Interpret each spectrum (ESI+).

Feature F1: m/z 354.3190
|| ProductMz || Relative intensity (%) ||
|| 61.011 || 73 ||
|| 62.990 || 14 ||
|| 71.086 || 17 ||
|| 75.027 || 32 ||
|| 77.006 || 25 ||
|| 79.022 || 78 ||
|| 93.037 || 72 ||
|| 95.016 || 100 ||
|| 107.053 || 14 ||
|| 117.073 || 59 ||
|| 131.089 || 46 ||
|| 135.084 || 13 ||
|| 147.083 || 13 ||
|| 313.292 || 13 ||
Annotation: Low-mass fragments fit 71.086 C5H11+. No confident formula. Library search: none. RT = 13.6 min

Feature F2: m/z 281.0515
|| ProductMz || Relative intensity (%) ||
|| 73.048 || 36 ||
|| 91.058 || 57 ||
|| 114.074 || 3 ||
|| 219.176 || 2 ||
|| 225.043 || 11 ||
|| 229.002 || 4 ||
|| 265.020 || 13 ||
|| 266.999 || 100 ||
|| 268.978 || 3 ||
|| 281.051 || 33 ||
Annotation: Likely siloxane background ion. Estimated probability 0.95. RT = 17.8 min

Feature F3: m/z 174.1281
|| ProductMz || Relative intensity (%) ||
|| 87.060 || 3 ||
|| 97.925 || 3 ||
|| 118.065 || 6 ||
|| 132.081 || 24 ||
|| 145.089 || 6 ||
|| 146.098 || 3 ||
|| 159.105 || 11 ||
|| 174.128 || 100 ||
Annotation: [M+H]+ of C12H15N, probably 2,2,4-Trimethyl-1,2-dihydroquinoline, CC1=CC(C)(C)Nc2ccccc21. Likely class: Quinolines and derivatives. Estimated probability 0.84. RT = 14.1 min.
Chance of each structure for C12H15N [M+H]+: 2,2,4-Trimethyl-1,2-dihydroquinoline, CC1=CC(C)(C)Nc2ccccc21 84%; not listed 16%
Assigned peaks: m/z 174.128 C12H16N+ precursor; m/z 159.105 C11H13N+•; m/z 145.089 C10H11N+•; m/z 132.081 C9H10N+ (loss of C3H6); m/z 118.065 C8H8N+ (loss of C4H8)

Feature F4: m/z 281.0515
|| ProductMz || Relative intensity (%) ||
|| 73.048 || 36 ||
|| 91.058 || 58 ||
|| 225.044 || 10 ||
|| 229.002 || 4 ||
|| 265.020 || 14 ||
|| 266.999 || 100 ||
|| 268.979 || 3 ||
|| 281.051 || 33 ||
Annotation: Likely siloxane background ion. Estimated probability 0.95. RT = 16.6 min

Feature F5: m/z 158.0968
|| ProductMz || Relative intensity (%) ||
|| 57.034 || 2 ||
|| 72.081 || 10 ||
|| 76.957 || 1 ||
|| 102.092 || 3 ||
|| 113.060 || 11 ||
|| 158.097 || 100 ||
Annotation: No confident formula. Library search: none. RT = 14.2 min

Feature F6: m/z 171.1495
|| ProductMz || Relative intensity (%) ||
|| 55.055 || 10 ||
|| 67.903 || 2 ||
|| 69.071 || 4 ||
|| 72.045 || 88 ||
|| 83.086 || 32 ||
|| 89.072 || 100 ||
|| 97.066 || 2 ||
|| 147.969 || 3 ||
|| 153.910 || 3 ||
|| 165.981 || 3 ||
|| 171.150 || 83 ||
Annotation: Likely formula C9H18N2O ([M+H]+, ion C9H19N2O+). Estimated probability 0.90. RT = 16.2 min.
Chance of each structure for C9H18N2O [M+H]+: 3-Cyclohexyl-1,1-dimethylurea, CN(C)C(=O)NC1CCCCC1 28%; not listed 72%
Assigned peaks: m/z 171.150 C9H19N2O+ precursor; m/z 89.072 C3H9N2O+ (loss of C6H10); m/z 83.086 C6H11+ (loss of C3H8N2O); m/z 72.045 C3H6NO+ (loss of C6H13N); m/z 69.071 C5H9+ (loss of C4H10N2O); m/z 55.055 C4H7+ (loss of C5H12N2O)

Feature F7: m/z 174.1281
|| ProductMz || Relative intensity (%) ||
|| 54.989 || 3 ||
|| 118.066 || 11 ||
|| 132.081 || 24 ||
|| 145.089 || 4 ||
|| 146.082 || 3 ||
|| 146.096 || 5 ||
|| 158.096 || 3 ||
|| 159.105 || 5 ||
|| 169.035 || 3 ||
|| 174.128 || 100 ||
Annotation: [M+H]+ of C12H15N, probably 2,2,4-Trimethyl-1,2-dihydroquinoline, CC1=CC(C)(C)Nc2ccccc21. Likely class: Quinolines and derivatives. Estimated probability 0.84. RT = 12.1 min.
Chance of each structure for C12H15N [M+H]+: 2,2,4-Trimethyl-1,2-dihydroquinoline, CC1=CC(C)(C)Nc2ccccc21 84%; not listed 16%
Assigned peaks: m/z 174.128 C12H16N+ precursor; m/z 159.105 C11H13N+•; m/z 158.096 C11H12N+ (loss of CH4); m/z 146.096 C10H12N+ (loss of C2H4); m/z 145.089 C10H11N+•; m/z 132.081 C9H10N+ (loss of C3H6); m/z 118.066 C8H8N+ (loss of C4H8)

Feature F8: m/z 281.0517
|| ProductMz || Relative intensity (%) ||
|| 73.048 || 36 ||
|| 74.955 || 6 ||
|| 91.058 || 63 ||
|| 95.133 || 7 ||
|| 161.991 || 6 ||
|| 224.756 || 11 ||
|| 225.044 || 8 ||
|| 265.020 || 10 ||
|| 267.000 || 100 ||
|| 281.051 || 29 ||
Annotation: Likely siloxane background ion. Estimated probability 0.95. RT = 15.2 min

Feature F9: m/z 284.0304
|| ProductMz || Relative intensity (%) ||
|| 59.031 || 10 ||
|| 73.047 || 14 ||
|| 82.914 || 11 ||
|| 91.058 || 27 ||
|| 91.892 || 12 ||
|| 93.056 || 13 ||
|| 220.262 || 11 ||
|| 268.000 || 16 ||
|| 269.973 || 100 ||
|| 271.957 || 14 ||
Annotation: Likely inorganic or metal-containing ion. A better scan would help confirm this. Estimated probability 0.78. RT = 17.6 min

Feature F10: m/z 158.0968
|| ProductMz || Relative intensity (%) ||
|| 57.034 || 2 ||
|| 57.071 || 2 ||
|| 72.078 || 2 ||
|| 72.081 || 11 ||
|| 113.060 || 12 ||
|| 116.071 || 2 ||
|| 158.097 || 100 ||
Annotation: Ion formula probably C11H12N+. May be an in-source fragment. RT = 13.3 min

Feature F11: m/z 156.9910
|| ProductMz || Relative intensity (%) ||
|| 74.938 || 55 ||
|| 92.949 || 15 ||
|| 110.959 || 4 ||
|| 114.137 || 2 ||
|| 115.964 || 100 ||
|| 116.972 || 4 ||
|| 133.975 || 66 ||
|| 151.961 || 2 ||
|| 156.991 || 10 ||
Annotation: Likely inorganic or metal-containing ion. Estimated probability 0.80. RT = 15.4 min

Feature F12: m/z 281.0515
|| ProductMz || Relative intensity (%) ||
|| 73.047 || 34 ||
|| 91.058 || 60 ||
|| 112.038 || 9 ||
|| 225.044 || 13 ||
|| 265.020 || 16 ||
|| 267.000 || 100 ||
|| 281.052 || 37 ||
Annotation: Likely siloxane background ion. Estimated probability 0.95. RT = 12.7 min

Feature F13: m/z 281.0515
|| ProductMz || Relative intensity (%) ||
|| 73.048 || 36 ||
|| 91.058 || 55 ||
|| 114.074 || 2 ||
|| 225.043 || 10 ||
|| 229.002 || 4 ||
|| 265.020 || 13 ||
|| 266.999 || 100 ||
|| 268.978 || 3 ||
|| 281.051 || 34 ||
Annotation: Likely siloxane background ion. Estimated probability 0.95. RT = 17.4 min

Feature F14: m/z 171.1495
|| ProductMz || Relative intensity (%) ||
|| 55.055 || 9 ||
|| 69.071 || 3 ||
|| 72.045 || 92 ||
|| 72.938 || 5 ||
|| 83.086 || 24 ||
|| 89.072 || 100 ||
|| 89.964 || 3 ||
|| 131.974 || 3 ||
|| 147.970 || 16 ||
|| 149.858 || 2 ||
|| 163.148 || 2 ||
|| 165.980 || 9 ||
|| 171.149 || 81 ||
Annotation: Likely formula C9H18N2O ([M+H]+, ion C9H19N2O+). Estimated probability 0.89. RT = 16.7 min.
Chance of each structure for C9H18N2O [M+H]+: 3-Cyclohexyl-1,1-dimethylurea, CN(C)C(=O)NC1CCCCC1 27%; not listed 73%
Assigned peaks: m/z 171.149 C9H19N2O+ precursor; m/z 89.072 C3H9N2O+ (loss of C6H10); m/z 83.086 C6H11+ (loss of C3H8N2O); m/z 72.045 C3H6NO+ (loss of C6H13N); m/z 55.055 C4H7+ (loss of C5H12N2O)

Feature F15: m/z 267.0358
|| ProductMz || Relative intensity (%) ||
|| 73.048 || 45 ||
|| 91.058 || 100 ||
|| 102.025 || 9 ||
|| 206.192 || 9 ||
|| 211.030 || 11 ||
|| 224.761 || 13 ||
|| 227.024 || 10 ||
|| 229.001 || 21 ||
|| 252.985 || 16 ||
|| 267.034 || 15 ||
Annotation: Likely metal adduct ion. A better scan would help confirm this. Estimated probability 0.86. RT = 16.5 min

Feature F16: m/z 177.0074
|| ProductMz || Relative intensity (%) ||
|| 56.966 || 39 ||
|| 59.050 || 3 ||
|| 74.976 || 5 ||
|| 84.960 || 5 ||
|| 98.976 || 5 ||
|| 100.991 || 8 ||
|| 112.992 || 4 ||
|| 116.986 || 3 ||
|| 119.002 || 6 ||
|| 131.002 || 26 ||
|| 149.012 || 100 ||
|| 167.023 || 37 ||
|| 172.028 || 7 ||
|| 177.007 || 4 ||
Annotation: Likely calcium adduct ion: CaC4H9O5+. Estimated probability 0.97. RT = 15.8 min

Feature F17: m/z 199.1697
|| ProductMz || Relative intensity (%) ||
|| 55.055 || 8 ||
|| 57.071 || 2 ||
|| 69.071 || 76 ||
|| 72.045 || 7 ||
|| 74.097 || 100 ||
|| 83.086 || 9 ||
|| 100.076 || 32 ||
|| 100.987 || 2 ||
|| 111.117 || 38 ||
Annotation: Likely formula C12H22O2 ([M+H]+, ion C12H23O2+). RT = 12.2 min

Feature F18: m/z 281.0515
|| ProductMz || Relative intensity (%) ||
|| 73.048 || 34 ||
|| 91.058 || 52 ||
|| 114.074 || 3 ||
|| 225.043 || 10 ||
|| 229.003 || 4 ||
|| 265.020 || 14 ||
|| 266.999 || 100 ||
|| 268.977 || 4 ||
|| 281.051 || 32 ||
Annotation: Likely siloxane background ion. Estimated probability 0.95. RT = 16.1 min

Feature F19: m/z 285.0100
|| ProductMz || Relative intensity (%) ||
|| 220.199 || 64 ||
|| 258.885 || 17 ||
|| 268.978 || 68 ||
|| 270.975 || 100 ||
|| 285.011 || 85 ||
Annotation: Likely inorganic or metal-containing ion. Estimated probability 0.65. RT = 17.4 min

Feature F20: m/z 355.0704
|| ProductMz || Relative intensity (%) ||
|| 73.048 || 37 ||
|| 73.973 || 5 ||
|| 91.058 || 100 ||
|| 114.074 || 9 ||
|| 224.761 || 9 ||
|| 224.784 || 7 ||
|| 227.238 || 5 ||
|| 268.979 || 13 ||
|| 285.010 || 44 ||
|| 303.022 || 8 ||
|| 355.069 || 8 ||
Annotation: Likely siloxane background ion. Estimated probability 0.95. RT = 17.8 min

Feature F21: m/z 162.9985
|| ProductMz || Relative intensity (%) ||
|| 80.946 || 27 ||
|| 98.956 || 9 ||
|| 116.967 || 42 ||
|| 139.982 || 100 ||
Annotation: Likely inorganic or metal-containing ion. Estimated probability 0.80. RT = 15.9 min

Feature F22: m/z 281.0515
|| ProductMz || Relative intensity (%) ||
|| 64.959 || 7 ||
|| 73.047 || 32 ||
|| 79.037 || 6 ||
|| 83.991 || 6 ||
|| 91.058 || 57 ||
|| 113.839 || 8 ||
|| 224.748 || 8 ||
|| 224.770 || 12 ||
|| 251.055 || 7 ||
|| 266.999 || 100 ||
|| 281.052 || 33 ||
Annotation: Likely siloxane background ion. Estimated probability 0.95. RT = 13.6 min

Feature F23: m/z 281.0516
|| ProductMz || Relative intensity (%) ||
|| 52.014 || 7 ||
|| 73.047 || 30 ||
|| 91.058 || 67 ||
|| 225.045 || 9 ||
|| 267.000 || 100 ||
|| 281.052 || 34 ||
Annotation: Likely siloxane background ion. Estimated probability 0.95. RT = 14.8 min

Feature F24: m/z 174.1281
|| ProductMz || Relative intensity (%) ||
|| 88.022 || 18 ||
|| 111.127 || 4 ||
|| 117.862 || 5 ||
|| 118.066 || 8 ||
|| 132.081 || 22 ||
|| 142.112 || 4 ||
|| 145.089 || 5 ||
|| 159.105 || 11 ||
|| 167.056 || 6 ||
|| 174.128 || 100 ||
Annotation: [M+H]+ of C12H15N, probably 2,2,4-Trimethyl-1,2-dihydroquinoline, CC1=CC(C)(C)Nc2ccccc21. Estimated probability 0.82. RT = 17.3 min.
Chance of each structure for C12H15N [M+H]+: 2,2,4-Trimethyl-1,2-dihydroquinoline, CC1=CC(C)(C)Nc2ccccc21 82%; not listed 18%
Assigned peaks: m/z 174.128 C12H16N+ precursor; m/z 159.105 C11H13N+•; m/z 145.089 C10H11N+•; m/z 132.081 C9H10N+ (loss of C3H6); m/z 118.066 C8H8N+ (loss of C4H8)

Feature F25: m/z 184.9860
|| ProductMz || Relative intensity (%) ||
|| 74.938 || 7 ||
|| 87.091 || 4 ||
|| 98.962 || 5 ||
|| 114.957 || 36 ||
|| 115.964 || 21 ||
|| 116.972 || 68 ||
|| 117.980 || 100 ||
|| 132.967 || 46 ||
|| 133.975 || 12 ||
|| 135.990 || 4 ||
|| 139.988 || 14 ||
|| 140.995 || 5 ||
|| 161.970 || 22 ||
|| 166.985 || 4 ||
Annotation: Likely inorganic or metal-containing ion. Estimated probability 0.80. RT = 15.3 min

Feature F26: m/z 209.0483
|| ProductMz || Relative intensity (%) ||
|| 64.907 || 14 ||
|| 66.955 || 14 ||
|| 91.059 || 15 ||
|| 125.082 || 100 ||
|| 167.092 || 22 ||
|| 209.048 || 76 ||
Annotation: Likely siloxane background ion. A better scan would help confirm this. Estimated probability 0.93. RT = 17.5 min

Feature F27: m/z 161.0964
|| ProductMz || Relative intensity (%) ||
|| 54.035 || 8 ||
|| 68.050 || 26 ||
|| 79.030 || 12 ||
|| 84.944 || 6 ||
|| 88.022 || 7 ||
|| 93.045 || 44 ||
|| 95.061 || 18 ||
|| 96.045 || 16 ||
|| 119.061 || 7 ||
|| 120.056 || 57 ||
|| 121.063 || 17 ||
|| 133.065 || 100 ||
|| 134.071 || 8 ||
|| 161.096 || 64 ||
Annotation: Ion formula probably C11H13O+. RT = 17.3 min

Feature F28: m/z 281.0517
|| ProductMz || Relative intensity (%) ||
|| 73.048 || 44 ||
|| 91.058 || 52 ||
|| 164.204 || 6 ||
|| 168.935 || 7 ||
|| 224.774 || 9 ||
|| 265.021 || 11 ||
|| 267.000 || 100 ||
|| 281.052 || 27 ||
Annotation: Likely siloxane background ion. Estimated probability 0.95. RT = 12.2 min

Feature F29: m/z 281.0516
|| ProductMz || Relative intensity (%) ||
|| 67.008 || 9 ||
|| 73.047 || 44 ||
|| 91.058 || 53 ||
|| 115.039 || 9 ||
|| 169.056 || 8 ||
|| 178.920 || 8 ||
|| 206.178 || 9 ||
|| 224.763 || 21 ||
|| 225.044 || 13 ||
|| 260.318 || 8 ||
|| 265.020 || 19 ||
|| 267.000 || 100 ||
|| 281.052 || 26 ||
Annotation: Likely siloxane background ion. Estimated probability 0.95. RT = 13.1 min

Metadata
Species: Synechococcus elongatus
MS platform: Q Exactive HF
Preparation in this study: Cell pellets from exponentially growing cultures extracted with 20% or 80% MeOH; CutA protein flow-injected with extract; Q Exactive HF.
Extract: 20% methanol
Treatment: CutA protein flow injection
Genotype: cutA knockout
Project: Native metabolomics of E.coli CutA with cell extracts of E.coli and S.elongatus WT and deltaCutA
